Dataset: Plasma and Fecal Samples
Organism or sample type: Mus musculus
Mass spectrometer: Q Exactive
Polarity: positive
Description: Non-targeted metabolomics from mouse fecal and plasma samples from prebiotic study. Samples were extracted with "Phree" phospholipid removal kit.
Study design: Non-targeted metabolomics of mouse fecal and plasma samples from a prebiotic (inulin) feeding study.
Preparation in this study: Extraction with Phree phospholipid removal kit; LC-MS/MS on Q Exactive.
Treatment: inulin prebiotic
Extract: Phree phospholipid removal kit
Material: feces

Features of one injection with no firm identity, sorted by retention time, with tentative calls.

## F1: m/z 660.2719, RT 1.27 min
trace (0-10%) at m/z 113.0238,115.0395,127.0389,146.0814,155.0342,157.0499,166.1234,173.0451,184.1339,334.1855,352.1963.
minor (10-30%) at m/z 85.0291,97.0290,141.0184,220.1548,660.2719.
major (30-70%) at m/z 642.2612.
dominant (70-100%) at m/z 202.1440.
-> Precursor loses H2O to 642.2612. Formula candidates: C26H46NO18+ (score 0.83, explains 100%); C39H38N3O7+ (score 0.09, explains 97%). Assuming C26H46NO18+: peaks explained: 642.2612 C26H44NO17+, 334.1855 C15H28NO7+, 220.1548 C10H22NO4+, 202.1440 C10H20NO3+, 184.1339 C10H18NO2+, 157.0499 C7H9O4+, 146.0814 C6H12NO3+, 141.0184 C6H5O4+, 115.0395 C5H7O3+, 97.0290 C5H5O2+, 85.0291 C4H5O2+. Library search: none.

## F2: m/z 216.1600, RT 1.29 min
trace (0-10%) at m/z 85.0290 [C4H5O2+],96.0813 [C6H10N+],99.0446 [C5H7O2+],100.1127 [C6H14N+],124.0761,125.0600,130.1231 [C7H16NO+ loss of C4H6O2],142.0865 [C7H12NO2+ loss of C4H10O],142.1228 [C8H16NO+ loss of C3H6O2],152.0707,156.1387 [C9H18NO+ loss of C2H4O2],170.0815,198.1490 [C11H20NO2+ loss of H2O].
minor (10-30%) at m/z 116.0710 [C5H10NO2+],117.0745,160.0970 [C7H14NO3+ loss of C4H8],198.0763.
dominant (70-100%) at m/z 216.1598 [precursor].
-> Ion C11H22NO3+, likely [M+H]+ of C11H21NO3; structure open.

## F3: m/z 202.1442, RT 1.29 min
trace (0-10%) at m/z 86.0607 [C4H8NO+],98.0242 [C4H4NO2+],116.0347 [C4H6NO3+ loss of C6H14],116.0710 [C5H10NO2+ loss of C5H10O],124.0760 [C7H10NO+ loss of C3H10O2],132.0657 [C5H10NO3+ loss of C5H10],142.1229 [C8H16NO+ loss of C2H4O2],156.1021 [C8H14NO2+ loss of C2H6O],160.0971 [C7H14NO3+ loss of C3H6].
minor (10-30%) at m/z 114.0554 [C5H8NO2+ loss of C5H12O],128.0708 [C6H10NO2+ loss of C4H10O],130.1229 [C7H16NO+ loss of C3H4O2],142.0865 [C7H12NO2+ loss of C3H8O],146.0813 [C6H12NO3+ loss of C4H8],156.1384 [C9H18NO+ loss of CH2O2],184.0973.
major (30-70%) at m/z 184.1334 [C10H18NO2+ loss of H2O].
dominant (70-100%) at m/z 202.1440 [precursor].
-> Ion C10H20NO3+, likely [M+H]+ of C10H19NO3; structure open.

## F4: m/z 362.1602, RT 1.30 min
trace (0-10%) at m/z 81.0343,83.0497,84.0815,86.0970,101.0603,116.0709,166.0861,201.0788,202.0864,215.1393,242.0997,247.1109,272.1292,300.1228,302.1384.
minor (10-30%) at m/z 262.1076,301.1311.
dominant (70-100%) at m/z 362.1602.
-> Formula candidates: C19H24NO6+ (score 0.86, explains 88%). Assuming C19H24NO6+: main product ions: 302.1384 C17H20NO4+, 300.1228 C17H18NO4+, 262.1076 C14H16NO4+, 202.0864 C12H12NO2+, 166.0861 C9H12NO2+, 101.0603 C5H9O2+. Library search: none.

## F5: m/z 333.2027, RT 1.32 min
trace (0-10%) at m/z 105.0707 [C8H9+],130.0867 [C6H12NO2+].
minor (10-30%) at m/z 86.0971 [C5H12N+],116.0712 [C5H10NO2+],184.1338 [C10H18NO2+],203.9972,207.1499 [C12H19N2O+],216.1242 [C10H18NO4+],222.0076,255.1705 [C13H23N2O3+ loss of C2H6O3],267.1716 [C14H23N2O3+ loss of CH6O3],285.1819 [C14H25N2O4+ loss of CH4O2].
major (30-70%) at m/z 129.1027 [C6H13N2O+],297.1810 [C15H25N2O4+ loss of 2 H2O],315.1918 [C15H27N2O5+ loss of H2O].
dominant (70-100%) at m/z 84.0815 [C5H10N+],237.1600 [C13H21N2O2+ loss of C2H8O4],333.2016 [precursor].
-> Ion formula probably C15H29N2O6+. This scan alone may not settle the call.

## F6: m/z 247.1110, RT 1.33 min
trace (0-10%) at m/z 86.0971,182.0815,201.1026.
minor (10-30%) at m/z 199.1080 [C9H15N2O3+ loss of CH4S],247.1109 [precursor].
major (30-70%) at m/z 104.0534 [C4H10NS+].
dominant (70-100%) at m/z 116.0711 [C5H10NO2+].
-> Likely Methionylproline, CSCCC(N)C(=O)N1CCCC1C(=O)O or a close isomer (C10H18N2O3S, [M+H]+). Class: Carboxylic acids and derivatives.
Chance of each structure for C10H18N2O3S [M+H]+: Methionylproline, CSCCC(N)C(=O)N1CCCC1C(=O)O 78%; something else 22%

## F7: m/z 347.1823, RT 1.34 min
trace (0-10%) at m/z 84.0814 [C5H10N+],87.1004,152.1073 [C9H14NO+],185.1654 [C10H21N2O+],186.1682,194.0814,196.0971,212.0920.
minor (10-30%) at m/z 86.0971 [C5H12N+],116.0711 [C5H10NO2+],150.0916 [C9H12NO+],168.1021 [C9H14NO2+],204.1233 [C9H18NO4+],215.1395 [C10H19N2O3+],329.1712 [C15H25N2O6+ loss of H2O].
major (30-70%) at m/z 293.1498 [C15H21N2O4+ loss of 3 H2O],311.1604 [C15H23N2O5+ loss of 2 H2O].
dominant (70-100%) at m/z 186.1128 [C9H16NO3+].
-> Ion C15H27N2O7+, likely [M+H]+ of C15H26N2O7; structure open. Class: Carboxylic acids and derivatives.

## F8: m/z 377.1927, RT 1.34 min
trace (0-10%) at m/z 97.0291 [C5H5O2+],140.0708 [C7H10NO2+],295.1643,323.1602 [C16H23N2O5+ loss of 3 H2O].
minor (10-30%) at m/z 84.0814 [C5H10N+],86.0971 [C5H12N+],116.0711 [C5H10NO2+],132.1023 [C6H14NO2+],136.0396 [C7H6NO2+],150.0918 [C9H12NO+],198.1128 [C10H16NO3+],215.1393 [C10H19N2O3+],359.1827 [C16H27N2O7+ loss of H2O],377.1875.
major (30-70%) at m/z 216.1233 [C10H18NO4+],293.1499 [C15H21N2O4+ loss of CH8O4].
dominant (70-100%) at m/z 311.1605 [C15H23N2O5+ loss of CH6O3],341.1711 [C16H25N2O6+ loss of 2 H2O].
-> Ion formula probably C16H29N2O8+.

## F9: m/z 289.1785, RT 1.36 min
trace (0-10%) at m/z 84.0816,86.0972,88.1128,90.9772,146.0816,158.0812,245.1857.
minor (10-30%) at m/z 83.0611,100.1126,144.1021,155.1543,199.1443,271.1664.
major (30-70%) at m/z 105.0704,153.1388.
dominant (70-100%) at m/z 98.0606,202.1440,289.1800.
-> Fragments with one fitting formula: 155.1543 C9H19N2+, 153.1388 C9H17N2+, 105.0704 C8H9+, 100.1126 C6H14N+, 98.0606 C5H8NO+, 88.1128 C5H14N+, 86.0972 C5H12N+, 84.0816 C5H10N+, 83.0611 C4H7N2+. Formula: undetermined. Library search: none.

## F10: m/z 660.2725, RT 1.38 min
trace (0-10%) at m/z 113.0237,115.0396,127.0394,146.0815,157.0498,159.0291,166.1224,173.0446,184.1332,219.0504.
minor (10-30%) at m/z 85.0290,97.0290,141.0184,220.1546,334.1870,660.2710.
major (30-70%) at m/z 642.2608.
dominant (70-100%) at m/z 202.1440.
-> Precursor loses H2O to 642.2608. Formula candidates: C26H46NO18+ (score 0.80, explains 100%). Assuming C26H46NO18+: fragment formulas: 642.2608 C26H44NO17+, 334.1870 C15H28NO7+, 220.1546 C10H22NO4+, 202.1440 C10H20NO3+, 173.0446 C7H9O5+, 157.0498 C7H9O4+, 146.0815 C6H12NO3+, 141.0184 C6H5O4+, 115.0396 C5H7O3+, 97.0290 C5H5O2+, 85.0290 C4H5O2+. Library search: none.

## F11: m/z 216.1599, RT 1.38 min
trace (0-10%) at m/z 85.0290 [C4H5O2+],86.0606 [C4H8NO+],99.0446 [C5H7O2+],100.1127 [C6H14N+],101.0238 [C4H5O3+],117.0744,124.0760,125.0600,142.0867 [C7H12NO2+ loss of C4H10O],142.1228 [C8H16NO+ loss of C3H6O2],152.0706,156.1386 [C9H18NO+ loss of C2H4O2],170.0813,198.1492 [C11H20NO2+ loss of H2O].
minor (10-30%) at m/z 116.0711 [C5H10NO2+],160.0969 [C7H14NO3+ loss of C4H8],198.0763.
dominant (70-100%) at m/z 216.1597 [precursor].
-> Ion C11H22NO3+, likely [M+H]+ of C11H21NO3; structure open.

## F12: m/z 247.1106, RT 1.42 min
trace (0-10%) at m/z 86.0971 [C5H12N+],132.1022,146.0602,182.0810,183.0442,199.1078 [C9H15N2O3+ loss of CH4S],201.1025,201.1237 [C9H17N2O3+ loss of CH2S].
minor (10-30%) at m/z 247.1102 [precursor].
major (30-70%) at m/z 104.0534 [C4H10NS+].
dominant (70-100%) at m/z 116.0710 [C5H10NO2+].
-> Likely Methionylproline, CSCCC(N)C(=O)N1CCCC1C(=O)O or a close isomer (C10H18N2O3S, [M+H]+). Class: Carboxylic acids and derivatives.
Chance of each structure for C10H18N2O3S [M+H]+: Methionylproline, CSCCC(N)C(=O)N1CCCC1C(=O)O 78%; something else 22%

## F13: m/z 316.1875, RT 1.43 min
trace (0-10%) at m/z 84.0450,84.0815,86.0970,128.1073 [C7H14NO+],129.1026 [C6H13N2O+],134.0963,153.0549,212.0919 [C10H14NO4+],217.1329,299.1576.
minor (10-30%) at m/z 101.0715 [C4H9N2O+],201.1236 [C9H17N2O3+].
dominant (70-100%) at m/z 116.0710 [C5H10NO2+],173.1287 [C8H17N2O2+].
-> [M+H]+ of C14H25N3O5; a weak lead is Val-Thr-Pro, CC(C)C(N)C(=O)NC(C(=O)N1CCCC1C(=O)O)C(C)O or something close to it. Class: Carboxylic acids and derivatives.
Chance of each structure for C14H25N3O5 [M+H]+: Thr-Val-Pro, CC(C)C(NC(=O)C(N)C(C)O)C(=O)N1CCCC1C(=O)O 29%; Val-Thr-Pro, CC(C)C(N)C(=O)NC(C(=O)N1CCCC1C(=O)O)C(C)O 5%; Leu-Ser-Pro, CC(C)CC(N)C(=O)NC(CO)C(=O)N1CCCC1C(=O)O 4%; Ser-Leu-Pro, CC(C)CC(NC(=O)C(N)CO)C(=O)N1CCCC1C(=O)O 4%; something else 58%

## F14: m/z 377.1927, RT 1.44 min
trace (0-10%) at m/z 84.0814 [C5H10N+],97.0288 [C5H5O2+],136.0396 [C7H6NO2+],280.0902,323.1600 [C16H23N2O5+ loss of 3 H2O].
minor (10-30%) at m/z 86.0972 [C5H12N+],116.0710 [C5H10NO2+],132.1021 [C6H14NO2+],140.0708 [C7H10NO2+],150.0921 [C9H12NO+],215.1393 [C10H19N2O3+],216.1233 [C10H18NO4+],295.1653 [C15H23N2O4+ loss of CH6O4],359.1826 [C16H27N2O7+ loss of H2O],377.1878.
major (30-70%) at m/z 293.1497 [C15H21N2O4+ loss of CH8O4].
dominant (70-100%) at m/z 311.1605 [C15H23N2O5+ loss of CH6O3],341.1711 [C16H25N2O6+ loss of 2 H2O].
-> Ion formula probably C16H29N2O8+.

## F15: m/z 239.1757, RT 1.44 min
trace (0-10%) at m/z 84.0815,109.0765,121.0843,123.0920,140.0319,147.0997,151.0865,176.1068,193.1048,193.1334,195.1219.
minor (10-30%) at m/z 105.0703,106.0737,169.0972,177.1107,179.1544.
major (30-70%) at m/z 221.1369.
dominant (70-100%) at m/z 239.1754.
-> Precursor loses C2H4O2 to 179.1544. Fragments with one fitting formula: 123.0920 C7H11N2+, 109.0765 C6H9N2+, 105.0703 C8H9+. Formula: undetermined. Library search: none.

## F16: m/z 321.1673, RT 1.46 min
trace (0-10%) at m/z 85.0403 [C3H5N2O+],110.0606 [C6H8NO+],114.0553 [C5H8NO2+],116.0712 [C5H10NO2+],132.1022 [C6H14NO2+],143.1181 [C7H15N2O+],144.0658 [C6H10NO3+],153.0659,154.0502,162.0762 [C6H12NO4+],189.1239 [C8H17N2O3+],199.1079 [C9H15N2O3+],285.1453 [C13H21N2O5+ loss of 2 H2O],303.1568 [C13H23N2O6+ loss of H2O].
minor (10-30%) at m/z 86.0971 [C5H12N+],108.0449 [C6H6NO+].
major (30-70%) at m/z 221.1287 [C12H17N2O2+].
dominant (70-100%) at m/z 267.1342 [C13H19N2O4+ loss of 3 H2O].
-> Ion formula probably C13H25N2O7+.

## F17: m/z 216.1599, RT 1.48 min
trace (0-10%) at m/z 85.0291 [C4H5O2+],86.0607 [C4H8NO+],99.0446 [C5H7O2+],100.1127 [C6H14N+],101.0238 [C4H5O3+],116.0709 [C5H10NO2+],124.0763,130.1229 [C7H16NO+ loss of C4H6O2],142.0864 [C7H12NO2+ loss of C4H10O],142.1228 [C8H16NO+ loss of C3H6O2],146.0815 [C6H12NO3+ loss of C5H10],152.0704,156.1384 [C9H18NO+ loss of C2H4O2],170.0814,198.1489 [C11H20NO2+ loss of H2O].
minor (10-30%) at m/z 160.0970 [C7H14NO3+ loss of C4H8],198.0763.
dominant (70-100%) at m/z 216.1597 [precursor].
-> Ion C11H22NO3+, likely [M+H]+ of C11H21NO3; structure open.

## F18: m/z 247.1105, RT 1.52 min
trace (0-10%) at m/z 86.0971 [C5H12N+],132.1021,144.0810,158.0604,182.0813,199.1080 [C9H15N2O3+ loss of CH4S],201.1023,201.1233.
minor (10-30%) at m/z 247.1098 [precursor].
major (30-70%) at m/z 104.0534 [C4H10NS+].
dominant (70-100%) at m/z 116.0711 [C5H10NO2+].
-> Likely Methionylproline, CSCCC(N)C(=O)N1CCCC1C(=O)O or a close isomer (C10H18N2O3S, [M+H]+). Class: Carboxylic acids and derivatives.
Chance of each structure for C10H18N2O3S [M+H]+: Methionylproline, CSCCC(N)C(=O)N1CCCC1C(=O)O 78%; something else 22%

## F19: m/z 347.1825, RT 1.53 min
trace (0-10%) at m/z 84.0814 [C5H10N+],86.0971 [C5H12N+],152.1070,184.0971,194.0817,196.0972,212.0924,216.0981,217.9915.
minor (10-30%) at m/z 116.0710 [C5H10NO2+],150.0916 [C9H12NO+],168.1022 [C9H14NO2+],204.1234 [C9H18NO4+],215.1395 [C10H19N2O3+],329.1710 [C15H25N2O6+ loss of H2O].
major (30-70%) at m/z 293.1497 [C15H21N2O4+ loss of 3 H2O],311.1606 [C15H23N2O5+ loss of 2 H2O].
dominant (70-100%) at m/z 186.1127 [C9H16NO3+].
-> Ion C15H27N2O7+, likely [M+H]+ of C15H26N2O7; structure open. Class: Carboxylic acids and derivatives.

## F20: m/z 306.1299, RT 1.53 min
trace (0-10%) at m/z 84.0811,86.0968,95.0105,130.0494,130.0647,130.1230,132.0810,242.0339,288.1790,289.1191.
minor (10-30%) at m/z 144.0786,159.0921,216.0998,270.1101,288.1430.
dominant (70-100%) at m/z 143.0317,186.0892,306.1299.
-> Precursor loses 2 H2O to 270.1101. Fragments with one fitting formula: 132.0810 C9H10N+, 130.1230 C7H16NO+, 130.0494 C5H8NO3+, 86.0968 C5H12N+, 84.0811 C5H10N+. Formula: undetermined. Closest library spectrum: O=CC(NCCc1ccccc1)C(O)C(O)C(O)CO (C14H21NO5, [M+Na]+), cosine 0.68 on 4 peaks; too weak to name it.

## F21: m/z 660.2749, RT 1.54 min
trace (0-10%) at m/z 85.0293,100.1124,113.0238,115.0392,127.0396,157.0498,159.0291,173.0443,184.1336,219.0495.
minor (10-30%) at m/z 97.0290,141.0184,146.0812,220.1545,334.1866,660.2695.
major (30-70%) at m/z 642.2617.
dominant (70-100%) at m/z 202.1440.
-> Formula candidates: C26H46NO18+ (score 0.82, explains 100%). Assuming C26H46NO18+: peaks explained: 642.2617 C26H44NO17+, 334.1866 C15H28NO7+, 220.1545 C10H22NO4+, 202.1440 C10H20NO3+, 157.0498 C7H9O4+, 146.0812 C6H12NO3+, 141.0184 C6H5O4+, 127.0396 C6H7O3+, 115.0392 C5H7O3+, 113.0238 C5H5O3+, 97.0290 C5H5O2+, 85.0293 C4H5O2+. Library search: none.

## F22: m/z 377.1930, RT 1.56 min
trace (0-10%) at m/z 132.1023 [C6H14NO2+],140.0708 [C7H10NO2+],198.1127 [C10H16NO3+],242.1025 [C11H16NO5+],323.1606 [C16H23N2O5+ loss of 3 H2O].
minor (10-30%) at m/z 84.0814 [C5H10N+],86.0970 [C5H12N+],116.0712 [C5H10NO2+],150.0916 [C9H12NO+],215.1392 [C10H19N2O3+],280.0908,295.1649 [C15H23N2O4+ loss of CH6O4],359.1823 [C16H27N2O7+ loss of H2O],377.1876.
major (30-70%) at m/z 216.1232 [C10H18NO4+],293.1498 [C15H21N2O4+ loss of CH8O4].
dominant (70-100%) at m/z 311.1605 [C15H23N2O5+ loss of CH6O3],341.1711 [C16H25N2O6+ loss of 2 H2O].
-> Ion formula probably C16H29N2O8+.

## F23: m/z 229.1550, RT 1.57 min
trace (0-10%) at m/z 184.0969 [C9H14NO3+ loss of C2H7N].
minor (10-30%) at m/z 212.0918,229.1550 [precursor].
major (30-70%) at m/z 86.0970 [C5H12N+].
dominant (70-100%) at m/z 116.0709 [C5H10NO2+].
-> [M+H]+ of C11H20N2O3; a weak lead is H-Ile-Pro-OH, CCC(C)C(N)C(=O)N1CCCC1C(=O)O or something close to it. Class: Carboxylic acids and derivatives.
Chance of each structure for C11H20N2O3 [M+H]+: H-Ile-Pro-OH, CCC(C)C(N)C(=O)N1CCCC1C(=O)O 37%; Leucylproline, CC(C)CC(N)C(=O)N1CCCC1C(=O)O 13%; something else 50%

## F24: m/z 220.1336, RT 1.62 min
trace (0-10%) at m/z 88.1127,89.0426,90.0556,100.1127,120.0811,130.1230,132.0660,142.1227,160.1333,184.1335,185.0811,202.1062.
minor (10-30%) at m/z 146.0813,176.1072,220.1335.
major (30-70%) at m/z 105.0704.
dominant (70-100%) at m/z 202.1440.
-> Ion formula probably C13H18NO2+. This scan alone may not settle the call. Much of the strong signal is not assigned to this ion.

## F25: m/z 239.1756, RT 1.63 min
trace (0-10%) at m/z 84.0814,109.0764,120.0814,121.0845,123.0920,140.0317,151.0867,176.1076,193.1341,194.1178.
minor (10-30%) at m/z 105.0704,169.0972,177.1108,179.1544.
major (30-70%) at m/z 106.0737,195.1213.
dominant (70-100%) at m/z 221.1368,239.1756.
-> Ion formula probably C13H23N2O2+. This scan alone may not settle the call.
